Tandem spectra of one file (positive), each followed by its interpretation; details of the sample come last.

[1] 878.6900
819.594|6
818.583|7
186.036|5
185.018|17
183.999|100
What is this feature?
Best ion formula, uncertain: C52H95NO7P+. What was isolated is the M+2 isotope of that ion. Retention 23.0 min.

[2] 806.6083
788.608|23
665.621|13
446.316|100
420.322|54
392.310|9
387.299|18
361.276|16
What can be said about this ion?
Composition C47H85NO7P+; not identified further. Class: Glycerophospholipids. This scan alone may not settle the call. Estimated probability 0.95. Retention 23.1 min.
Annotated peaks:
  361.276: C23H37O3+

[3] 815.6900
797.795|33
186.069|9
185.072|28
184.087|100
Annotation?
Tentatively the lipid SM 42:2;O2 (C47H93N2O6P, [M+H]+). What was isolated is the M+2 isotope of that ion. Estimated probability 0.58. Retention 23.2 min.

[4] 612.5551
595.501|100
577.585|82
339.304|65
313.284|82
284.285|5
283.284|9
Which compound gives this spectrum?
Best ion formula, uncertain: C37H74NO5+. Much of the strong signal is not assigned to this ion. Retention 23.3 min.

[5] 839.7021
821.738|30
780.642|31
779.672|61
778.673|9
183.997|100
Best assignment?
Best ion formula, uncertain: C49H96N2O6P+. This scan alone may not settle the call. Much of the strong signal is not assigned to this ion. Retention 23.3 min.

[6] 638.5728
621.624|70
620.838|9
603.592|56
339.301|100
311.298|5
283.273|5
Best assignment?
Composition C39H76NO5+; not identified further. This scan alone may not settle the call. Much of the strong signal is not assigned to this ion. Retention 23.4 min.

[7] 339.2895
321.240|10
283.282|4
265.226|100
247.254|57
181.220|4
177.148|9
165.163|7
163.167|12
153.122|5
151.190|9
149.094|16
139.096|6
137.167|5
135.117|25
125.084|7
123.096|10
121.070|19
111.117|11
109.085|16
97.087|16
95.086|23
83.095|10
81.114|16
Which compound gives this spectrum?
Fragments with one fitting formula: 135.117 C10H15+, 111.117 C8H15+, 95.086 C7H11+. Retention 23.4 min.

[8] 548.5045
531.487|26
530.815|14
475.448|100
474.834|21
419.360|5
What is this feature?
Composition C35H66NO3+; not identified further. This scan alone may not settle the call. Retention 23.4 min.

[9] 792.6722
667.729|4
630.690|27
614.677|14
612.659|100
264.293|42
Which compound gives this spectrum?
Likely the lipid HexCer 42:2;O2 (C48H91NO8, [M+H-H2O]+). This scan alone may not settle the call. Estimated probability 0.75. Retention 23.5 min.
Annotated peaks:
  630.690: C44H88N+

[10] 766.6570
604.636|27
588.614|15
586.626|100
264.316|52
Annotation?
Composition C46H88NO7+; not identified further. This scan alone may not settle the call. Retention 23.5 min.

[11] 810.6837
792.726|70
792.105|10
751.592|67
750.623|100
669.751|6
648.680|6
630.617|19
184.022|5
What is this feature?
Likely formula C48H93NO9 ([M+H-H2O]+, ion C48H92NO8+). Retention 23.5 min.

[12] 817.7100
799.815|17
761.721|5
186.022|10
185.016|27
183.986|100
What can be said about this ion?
Best ion formula, uncertain: C47H96N2O6P+. What was isolated is the M+2 isotope of that ion. Retention 23.5 min.

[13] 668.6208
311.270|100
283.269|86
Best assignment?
Best ion formula, uncertain: C41H82NO5+. This scan alone may not settle the call. Much of the strong signal is not assigned to this ion. Retention 23.6 min.

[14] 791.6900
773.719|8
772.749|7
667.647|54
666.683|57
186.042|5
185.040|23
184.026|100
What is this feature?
Best ion formula, uncertain: C45H94N2O6P+. What was isolated is the M+2 isotope of that ion. Retention 23.6 min.

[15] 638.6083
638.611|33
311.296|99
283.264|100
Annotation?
Best ion formula, uncertain: C40H80NO4+. Estimated probability 0.84. Retention 23.6 min.
Annotated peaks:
  283.264: C18H35O2+
  311.296: C20H39O2+
  638.611: C40H80NO4+ (precursor)

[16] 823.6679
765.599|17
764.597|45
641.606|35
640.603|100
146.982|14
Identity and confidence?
Likely formula C46H93N2O6P ([M+Na]+, ion C46H93N2NaO6P+). Class: Sphingolipids. Estimated probability 0.90. Retention 23.7 min.
Annotated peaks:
  146.982: C2H5NaO4P+
  764.597: C43H84NNaO6P+

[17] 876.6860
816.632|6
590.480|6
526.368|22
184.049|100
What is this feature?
Likely formula C52H94NO7P ([M+H]+, ion C52H95NO7P+). This scan alone may not settle the call. Estimated probability 0.75. Retention 23.7 min.
Annotated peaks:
  526.368: C29H53NO5P+
  816.632: C49H87NO6P+

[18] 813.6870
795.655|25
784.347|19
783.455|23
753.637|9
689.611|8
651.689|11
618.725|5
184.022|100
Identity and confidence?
Best ion formula, uncertain: C47H94N2O6P+. This scan alone may not settle the call. Retention 23.8 min.

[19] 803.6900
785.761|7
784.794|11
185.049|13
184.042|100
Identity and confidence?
Best ion formula, uncertain: C46H94N2O6P+. What was isolated is the M+2 isotope of that ion. Retention 23.9 min.

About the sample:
Instrument: LTQ Velos ETD
This injection: run type: pooled QC; method: LC-MS/MS lipidomics, positive mode
Project: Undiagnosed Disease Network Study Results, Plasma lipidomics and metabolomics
Keywords: metabolomics, lipidomics, rare disease, undiagnosed diseases, plasma
MassIVE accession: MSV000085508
